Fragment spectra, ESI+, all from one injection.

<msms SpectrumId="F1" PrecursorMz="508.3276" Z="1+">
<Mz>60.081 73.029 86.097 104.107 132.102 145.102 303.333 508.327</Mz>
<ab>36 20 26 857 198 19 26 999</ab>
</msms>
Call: Tentatively CCC=CCC=CCC=CCC=CCC=CCC(=O)OCC(O)COC(OCC[N+](C)(C)C)C(=O)[O-] or a related isomer (C28H45NO7, [M+H]+). Observed at 11.0 min.
Structure candidates for C28H45NO7 [M+H]+, most likely first: CCC=CCC=CCC=CCC=CCC=CCC(=O)OCC(O)COC(OCC[N+](C)(C)C)C(=O)[O-] 0.69; other 0.31
Fragment ions: 60.081 C3H10N+; 104.107 C5H14NO+; 132.102 C6H14NO2+; 508.327 C28H46NO7+ (precursor)

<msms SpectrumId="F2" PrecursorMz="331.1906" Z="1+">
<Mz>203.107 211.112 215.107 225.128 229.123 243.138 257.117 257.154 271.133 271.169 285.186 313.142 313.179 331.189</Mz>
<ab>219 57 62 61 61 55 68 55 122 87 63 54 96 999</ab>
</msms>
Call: Losses from the precursor: CH2O2 to 285.186, C2H4O2 to 271.169. Observed at 11.0 min.

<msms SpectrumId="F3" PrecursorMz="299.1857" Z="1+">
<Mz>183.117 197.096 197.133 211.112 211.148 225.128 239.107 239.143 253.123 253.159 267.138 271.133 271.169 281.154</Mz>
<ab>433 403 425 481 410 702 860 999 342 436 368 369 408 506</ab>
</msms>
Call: Likely calcium adduct ion: CaC11H30N3O2Na+. Observed at 11.0 min.

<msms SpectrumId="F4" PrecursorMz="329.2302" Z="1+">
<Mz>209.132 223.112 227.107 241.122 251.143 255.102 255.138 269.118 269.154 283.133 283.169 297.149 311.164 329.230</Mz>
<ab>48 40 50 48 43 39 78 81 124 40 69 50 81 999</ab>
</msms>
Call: Unassigned. Observed at 11.0 min.

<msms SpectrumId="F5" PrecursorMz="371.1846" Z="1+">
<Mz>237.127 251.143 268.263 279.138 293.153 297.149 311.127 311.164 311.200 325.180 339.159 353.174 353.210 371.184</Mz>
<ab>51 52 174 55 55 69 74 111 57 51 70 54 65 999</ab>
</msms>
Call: Losses from the precursor: H2O to 353.174, CH4O to 339.159, CH2O2 to 325.180, C2H4O2 to 311.164. Observed at 11.1 min.

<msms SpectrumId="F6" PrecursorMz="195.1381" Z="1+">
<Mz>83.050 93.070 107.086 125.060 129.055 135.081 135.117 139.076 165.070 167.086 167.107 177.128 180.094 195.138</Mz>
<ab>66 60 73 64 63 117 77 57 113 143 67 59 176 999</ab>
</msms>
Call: Composition C12H19O2+; not identified further. Observed at 11.2 min.
Fragment ions: 83.050 C5H7O+ loss of C7H12O; 93.070 C7H9+ loss of C5H10O2; 107.086 C8H11+ loss of C4H8O2; 125.060 C7H9O2+ loss of C5H10; 135.081 C9H11O+ loss of C3H8O; 135.117 C10H15+ loss of C2H4O2; 139.076 C8H11O2+ loss of C4H8; 167.107 C10H15O2+ loss of C2H4; 177.128 C12H17O+ loss of H2O; 195.138 C12H19O2+ (precursor)

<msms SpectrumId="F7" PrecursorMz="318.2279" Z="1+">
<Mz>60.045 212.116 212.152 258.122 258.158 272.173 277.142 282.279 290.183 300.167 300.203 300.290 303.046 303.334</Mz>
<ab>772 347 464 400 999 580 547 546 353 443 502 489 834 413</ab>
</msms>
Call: Ion formula probably C16H32NO5+. The call may need more than this one scan. Observed at 11.2 min.

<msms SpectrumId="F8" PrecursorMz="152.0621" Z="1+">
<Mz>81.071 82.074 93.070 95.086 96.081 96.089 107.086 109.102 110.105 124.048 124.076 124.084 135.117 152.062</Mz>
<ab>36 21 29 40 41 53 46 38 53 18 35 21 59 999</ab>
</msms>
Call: Not annotated. Observed at 11.2 min.

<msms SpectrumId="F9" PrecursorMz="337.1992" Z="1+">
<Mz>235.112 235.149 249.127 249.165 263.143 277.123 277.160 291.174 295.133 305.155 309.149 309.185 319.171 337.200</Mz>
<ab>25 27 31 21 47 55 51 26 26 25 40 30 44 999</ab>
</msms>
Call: Likely calcium adduct ion: CaC17H33N2S+. Observed at 11.3 min.

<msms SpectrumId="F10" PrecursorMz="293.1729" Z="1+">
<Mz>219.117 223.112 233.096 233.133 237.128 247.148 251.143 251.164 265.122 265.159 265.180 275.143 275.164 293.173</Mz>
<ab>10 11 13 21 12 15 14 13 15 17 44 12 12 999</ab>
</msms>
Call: Ion formula probably C15H26NaO4+. The call may need more than this one scan. Observed at 11.3 min.

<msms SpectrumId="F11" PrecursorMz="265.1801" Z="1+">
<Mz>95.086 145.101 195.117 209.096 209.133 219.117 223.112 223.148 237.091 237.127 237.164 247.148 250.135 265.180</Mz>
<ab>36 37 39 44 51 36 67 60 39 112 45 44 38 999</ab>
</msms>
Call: Ion formula probably C16H25O3+. The call may need more than this one scan. Observed at 11.3 min.

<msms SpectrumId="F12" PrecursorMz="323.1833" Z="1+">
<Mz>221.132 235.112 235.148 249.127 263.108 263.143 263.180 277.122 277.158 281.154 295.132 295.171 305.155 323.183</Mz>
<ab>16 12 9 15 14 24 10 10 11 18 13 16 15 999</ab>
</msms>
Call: Likely calcium adduct ion: CaC16H31N2S+. Observed at 11.3 min.

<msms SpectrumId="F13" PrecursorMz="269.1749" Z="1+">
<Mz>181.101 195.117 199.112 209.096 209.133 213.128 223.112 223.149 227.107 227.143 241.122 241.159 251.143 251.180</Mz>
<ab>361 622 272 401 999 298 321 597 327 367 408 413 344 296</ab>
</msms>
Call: Ion formula probably C15H25O4+. The call may need more than this one scan. Observed at 11.3 min.

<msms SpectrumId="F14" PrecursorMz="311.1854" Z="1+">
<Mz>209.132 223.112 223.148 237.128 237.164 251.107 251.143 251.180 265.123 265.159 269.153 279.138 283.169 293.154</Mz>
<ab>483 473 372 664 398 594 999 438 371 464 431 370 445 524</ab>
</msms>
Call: Ion formula probably C17H27O5+. Another ion of the same compound would help confirm this. Observed at 11.3 min.

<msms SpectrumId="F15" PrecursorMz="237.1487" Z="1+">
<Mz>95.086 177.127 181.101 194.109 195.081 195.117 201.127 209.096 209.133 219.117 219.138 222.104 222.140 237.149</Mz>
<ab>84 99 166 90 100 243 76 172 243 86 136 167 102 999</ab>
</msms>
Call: Ion C14H21O3+, likely [M+H]+ of C14H20O3; structure open. Observed at 11.4 min.

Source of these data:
Listed for the study as a whole: Synechococcus, environmental samples
MS platform: Orbitrap QExactive HF
Preparation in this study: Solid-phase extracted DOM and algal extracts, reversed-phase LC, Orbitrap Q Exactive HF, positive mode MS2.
Material: marine DOM
Data set: DOM Interlab-LCMS 2021 - lab15
